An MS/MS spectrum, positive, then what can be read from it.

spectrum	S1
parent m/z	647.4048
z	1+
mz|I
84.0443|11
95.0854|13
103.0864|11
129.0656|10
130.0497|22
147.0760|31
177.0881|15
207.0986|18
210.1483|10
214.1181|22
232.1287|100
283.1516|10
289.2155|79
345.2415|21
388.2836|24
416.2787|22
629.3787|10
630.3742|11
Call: By mass alone: 147.0760 C5H11N2O3+, 130.0497 C5H8NO3+, 129.0656 C5H9N2O2+, 103.0864 C4H11N2O+, 95.0854 C7H11+, 84.0443 C4H6NO+. Retention 304 s.

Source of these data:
Organism or sample type: Alternaria
Mass spectrometer: Q Exactive
Method: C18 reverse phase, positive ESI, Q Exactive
Time: 3 weeks
Material: fungal culture extract
Extract: ethyl acetate
Data set: Chemical and Genetic Fungal Diversity
MassIVE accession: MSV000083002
